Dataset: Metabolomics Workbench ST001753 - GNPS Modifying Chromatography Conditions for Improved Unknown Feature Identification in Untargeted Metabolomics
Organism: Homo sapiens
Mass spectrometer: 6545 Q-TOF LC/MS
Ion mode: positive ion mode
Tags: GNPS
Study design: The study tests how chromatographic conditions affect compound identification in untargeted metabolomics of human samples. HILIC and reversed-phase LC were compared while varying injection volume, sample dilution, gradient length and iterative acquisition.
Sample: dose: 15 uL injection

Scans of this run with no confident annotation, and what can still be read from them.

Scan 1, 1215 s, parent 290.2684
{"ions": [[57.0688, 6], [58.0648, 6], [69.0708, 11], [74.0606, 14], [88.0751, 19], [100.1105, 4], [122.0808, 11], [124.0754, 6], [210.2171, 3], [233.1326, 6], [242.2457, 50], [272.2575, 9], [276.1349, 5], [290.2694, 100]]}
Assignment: Composition C16H36NO3+; not identified further. Class: Organonitrogen compounds.
Fragment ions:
  57.0688 C4H9+
  58.0648 C3H8N+
  69.0708 C5H9+
  74.0606 C3H8NO+
  88.0751 C4H10NO+
  122.0808 C4H12NO3+
  272.2575 C16H34NO2+ (loss of H2O)
  290.2694 C16H36NO3+ precursor
Possible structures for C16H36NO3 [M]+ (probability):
  dodecyl-hydroxy-bis(2-hydroxyethyl)azanium, CCCCCCCCCCCC[N+](O)(CCO)CCO: 0.30
  CCCCCCCCCCCC[N+](CO)(CO)CCO (in silico): 0.05
  none of these: 0.65

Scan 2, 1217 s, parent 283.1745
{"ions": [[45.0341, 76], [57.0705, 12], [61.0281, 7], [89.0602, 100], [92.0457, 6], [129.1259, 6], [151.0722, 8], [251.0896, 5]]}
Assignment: [M+H]+ of C12H26O7; best candidate, uncertain: Hexaethylene glycol, OCCOCCOCCOCCOCCOCCO. Class: Organooxygen compounds.
Fragment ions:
  45.0341 C2H5O+
  57.0705 C4H9+
  61.0281 C2H5O2+
  89.0602 C4H9O2+
Possible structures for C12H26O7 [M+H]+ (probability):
  Hexaethylene glycol, OCCOCCOCCOCCOCCOCCO: 0.66
  none of these: 0.34

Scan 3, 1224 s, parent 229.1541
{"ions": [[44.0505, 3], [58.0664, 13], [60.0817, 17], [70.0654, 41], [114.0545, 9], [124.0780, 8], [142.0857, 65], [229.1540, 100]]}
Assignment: [M]+ of C11H21N2O3, probably Tmap, CC(C(=O)N1CCCC1C(=O)[O-])[N+](C)(C)C. Class: Carboxylic acids and derivatives.
Fragment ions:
  44.0505 C2H6N+
  60.0817 C3H10N+ protonated trimethylamine
  70.0654 C4H8N+ pyrrolinium (proline/pyrrolidine immonium)
  114.0545 C5H8NO2+
  142.0857 C7H12NO2+ (loss of C4H9NO)
  229.1540 C11H21N2O3+ precursor
Possible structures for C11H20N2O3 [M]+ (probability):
  Tmap, CC(C(=O)N1CCCC1C(=O)[O-])[N+](C)(C)C: 0.70
  none of these: 0.30

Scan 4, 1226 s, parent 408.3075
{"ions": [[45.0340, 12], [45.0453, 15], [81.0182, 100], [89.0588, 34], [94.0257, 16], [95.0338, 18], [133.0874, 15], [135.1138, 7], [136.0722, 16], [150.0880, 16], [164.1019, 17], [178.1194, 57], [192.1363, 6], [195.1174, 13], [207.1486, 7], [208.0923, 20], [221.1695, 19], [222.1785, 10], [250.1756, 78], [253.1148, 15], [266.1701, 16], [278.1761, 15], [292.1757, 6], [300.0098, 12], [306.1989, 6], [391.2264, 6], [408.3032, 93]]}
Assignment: By mass alone: 89.0588 C4H9O2+, 45.0340 C2H5O+.

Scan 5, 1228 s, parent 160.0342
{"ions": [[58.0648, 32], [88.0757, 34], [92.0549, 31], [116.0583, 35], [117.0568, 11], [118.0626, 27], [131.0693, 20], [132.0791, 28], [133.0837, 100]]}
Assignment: No confident match or formula.

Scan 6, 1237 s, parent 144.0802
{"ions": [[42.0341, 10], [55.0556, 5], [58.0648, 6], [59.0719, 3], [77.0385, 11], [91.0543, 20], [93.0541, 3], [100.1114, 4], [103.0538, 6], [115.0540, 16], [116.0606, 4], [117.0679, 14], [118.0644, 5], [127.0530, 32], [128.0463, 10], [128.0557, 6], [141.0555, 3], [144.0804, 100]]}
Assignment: Composition C10H10N+; not identified further. May be an in-source fragment.

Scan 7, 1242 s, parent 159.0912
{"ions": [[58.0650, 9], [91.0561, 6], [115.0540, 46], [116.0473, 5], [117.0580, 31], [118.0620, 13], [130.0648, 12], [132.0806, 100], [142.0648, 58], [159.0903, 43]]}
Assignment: Ion C10H11N2+, likely [M+H]+ of C10H10N2; structure open.
Fragment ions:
  115.0540 C9H7+ (loss of CH4N2)
  117.0580 C8H7N+•
  130.0648 C9H8N+ (loss of CH3N)
  132.0806 C9H10N+ (loss of HCN)
  142.0648 C10H8N+ (loss of NH3)
  159.0903 C10H11N2+ precursor
Possible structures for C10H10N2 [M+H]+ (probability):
  1,2,3,4-tetrahydropyrrolo[2,3-b]indole, c1ccc2c3c([nH]c2c1)NCC3: 0.15
  none of these: 0.85

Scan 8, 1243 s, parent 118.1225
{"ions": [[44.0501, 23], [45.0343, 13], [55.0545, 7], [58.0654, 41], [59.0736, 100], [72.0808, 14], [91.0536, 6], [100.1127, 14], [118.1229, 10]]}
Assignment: [M+H]+ of C6H15NO, probably N,N-Diethylethanolamine, CCN(CC)CCO. Class: Organonitrogen compounds.
Fragment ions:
  44.0501 C2H6N+ (loss of C4H10O)
  45.0343 C2H5O+ (loss of C4H11N)
  55.0545 C4H7+ (loss of C2H9NO)
  58.0654 C3H8N+ (loss of C3H8O)
  72.0808 C4H10N+ (loss of C2H6O)
  100.1127 C6H14N+ (loss of H2O)
  118.1229 C6H16NO+ precursor
Possible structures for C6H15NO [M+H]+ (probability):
  N,N-Diethylethanolamine, CCN(CC)CCO: 0.79
  none of these: 0.21

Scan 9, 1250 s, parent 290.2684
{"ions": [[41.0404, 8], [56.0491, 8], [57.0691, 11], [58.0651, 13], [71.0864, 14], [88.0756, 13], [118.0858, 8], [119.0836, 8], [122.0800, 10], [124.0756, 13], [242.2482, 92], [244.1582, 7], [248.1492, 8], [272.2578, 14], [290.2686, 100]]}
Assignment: [M+H]+ of C16H35NO3; a weak lead is N,N-bis(2-hydroxyethyl)dodecan-1-amine oxide, CCCCCCCCCCCC[N+]([O-])(CCO)CCO or something close to it. Class: Organonitrogen compounds.
Fragment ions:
  56.0491 C3H6N+
  57.0691 C4H9+
  58.0651 C3H8N+
  71.0864 C5H11+
  88.0756 C4H10NO+
  118.0858 C5H12NO2+
  242.2482 C15H32NO+ (loss of CH4O2)
  272.2578 C16H34NO2+ (loss of H2O)
  290.2686 C16H36NO3+ precursor
Possible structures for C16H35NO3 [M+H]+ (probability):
  N,N-bis(2-hydroxyethyl)dodecan-1-amine oxide, CCCCCCCCCCCC[N+]([O-])(CCO)CCO: 0.64
  none of these: 0.36

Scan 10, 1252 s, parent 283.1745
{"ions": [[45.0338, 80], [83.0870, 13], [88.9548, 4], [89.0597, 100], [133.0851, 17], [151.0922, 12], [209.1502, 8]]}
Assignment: [M+H]+ of C12H26O7; best candidate, uncertain: Hexaethylene glycol, OCCOCCOCCOCCOCCOCCO. Class: Organooxygen compounds.
Fragment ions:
  45.0338 C2H5O+
  89.0597 C4H9O2+
  133.0851 C6H13O3+
Possible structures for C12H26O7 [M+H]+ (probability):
  Hexaethylene glycol, OCCOCCOCCOCCOCCOCCO: 0.67
  none of these: 0.33

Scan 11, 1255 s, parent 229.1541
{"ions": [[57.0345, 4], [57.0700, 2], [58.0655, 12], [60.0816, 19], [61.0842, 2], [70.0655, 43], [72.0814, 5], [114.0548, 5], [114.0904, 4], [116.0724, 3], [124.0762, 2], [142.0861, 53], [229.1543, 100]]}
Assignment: [M]+ of C11H21N2O3; best candidate, uncertain: Tmap, CC(C(=O)N1CCCC1C(=O)[O-])[N+](C)(C)C. Class: Carboxylic acids and derivatives.
Fragment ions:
  57.0345 C3H5O+
  57.0700 C4H9+
  58.0655 C3H8N+
  60.0816 C3H10N+
  70.0655 C4H8N+
  72.0814 C4H10N+
  114.0548 C5H8NO2+
  114.0904 C6H12NO+
  124.0762 C7H10NO+
  142.0861 C7H12NO2+ (loss of C4H9NO)
  229.1543 C11H21N2O3+ precursor
Possible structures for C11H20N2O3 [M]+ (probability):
  Tmap, CC(C(=O)N1CCCC1C(=O)[O-])[N+](C)(C)C: 0.69
  none of these: 0.31

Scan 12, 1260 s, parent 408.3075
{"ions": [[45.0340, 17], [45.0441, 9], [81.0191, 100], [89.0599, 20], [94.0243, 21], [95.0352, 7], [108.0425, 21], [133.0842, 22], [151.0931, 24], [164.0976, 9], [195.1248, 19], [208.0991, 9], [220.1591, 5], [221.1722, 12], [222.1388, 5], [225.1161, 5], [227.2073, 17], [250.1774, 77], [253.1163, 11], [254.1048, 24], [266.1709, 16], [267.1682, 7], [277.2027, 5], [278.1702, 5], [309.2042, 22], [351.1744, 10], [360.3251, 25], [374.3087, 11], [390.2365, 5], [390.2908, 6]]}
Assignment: By mass alone: 89.0599 C4H9O2+, 45.0340 C2H5O+.

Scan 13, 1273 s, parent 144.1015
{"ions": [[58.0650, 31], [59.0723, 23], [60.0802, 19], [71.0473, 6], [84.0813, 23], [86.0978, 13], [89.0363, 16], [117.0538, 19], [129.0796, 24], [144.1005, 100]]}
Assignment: [M]+ of C7H14NO2, probably trimethyl-(2-oxooxolan-3-yl)azanium, C[N+](C)(C)C1CCOC1=O. Class: Carboxylic acids and derivatives.
Fragment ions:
  58.0650 C3H8N+ (loss of C4H6O2)
  60.0802 C3H10N+ protonated trimethylamine
  84.0813 C5H10N+ (loss of C2H4O2)
  144.1005 C7H14NO2+ precursor
Possible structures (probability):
  trimethyl-(2-oxooxolan-3-yl)azanium, C[N+](C)(C)C1CCOC1=O as [M]+: 0.72
  1-carboxyprop-2-enyl(trimethyl)azanium, C=CC(C(=O)O)[N+](C)(C)C as [M]+: 0.05
  (1-carboxycyclopropyl)-trimethylazanium, C[N+](C)(C)C1(C(=O)[O-])CC1 as [M+H]+: 0.03
  none of these: 0.20

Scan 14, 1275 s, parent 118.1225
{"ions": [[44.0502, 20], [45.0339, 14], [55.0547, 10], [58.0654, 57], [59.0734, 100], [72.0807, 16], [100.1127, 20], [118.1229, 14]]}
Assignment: [M+H]+ of C6H15NO, probably N,N-Diethylethanolamine, CCN(CC)CCO. Class: Organonitrogen compounds.
Fragment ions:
  44.0502 C2H6N+ (loss of C4H10O)
  45.0339 C2H5O+ (loss of C4H11N)
  55.0547 C4H7+ (loss of C2H9NO)
  58.0654 C3H8N+ (loss of C3H8O)
  72.0807 C4H10N+ (loss of C2H6O)
  100.1127 C6H14N+ (loss of H2O)
  118.1229 C6H16NO+ precursor
Possible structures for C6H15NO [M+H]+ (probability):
  N,N-Diethylethanolamine, CCN(CC)CCO: 0.80
  none of these: 0.20

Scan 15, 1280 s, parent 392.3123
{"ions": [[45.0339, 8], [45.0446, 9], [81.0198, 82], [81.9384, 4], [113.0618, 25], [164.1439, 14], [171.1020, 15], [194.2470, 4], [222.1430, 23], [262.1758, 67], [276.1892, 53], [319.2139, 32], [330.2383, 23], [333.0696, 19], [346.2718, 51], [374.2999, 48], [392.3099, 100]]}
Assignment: Mass differences fit C2H6O to 346.2718. By mass alone: 171.1020 C9H15O3+, 164.1439 C11H18N+, 45.0339 C2H5O+.

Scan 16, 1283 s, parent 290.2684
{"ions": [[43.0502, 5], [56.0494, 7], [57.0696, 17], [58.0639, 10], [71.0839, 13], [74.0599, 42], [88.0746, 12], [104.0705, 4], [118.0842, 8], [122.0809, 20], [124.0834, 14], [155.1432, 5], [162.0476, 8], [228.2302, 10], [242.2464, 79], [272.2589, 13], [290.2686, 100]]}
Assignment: [M+H]+ of C16H35NO3; a weak lead is N,N-bis(2-hydroxyethyl)dodecan-1-amine oxide, CCCCCCCCCCCC[N+]([O-])(CCO)CCO or something close to it. Class: Organonitrogen compounds.
Fragment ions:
  56.0494 C3H6N+
  57.0696 C4H9+
  74.0599 C3H8NO+
  88.0746 C4H10NO+
  104.0705 C4H10NO2+
  122.0809 C4H12NO3+
  155.1432 C10H19O+
  242.2464 C15H32NO+ (loss of CH4O2)
  272.2589 C16H34NO2+ (loss of H2O)
  290.2686 C16H36NO3+ precursor
Possible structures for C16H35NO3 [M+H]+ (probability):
  N,N-bis(2-hydroxyethyl)dodecan-1-amine oxide, CCCCCCCCCCCC[N+]([O-])(CCO)CCO: 0.30
  none of these: 0.70
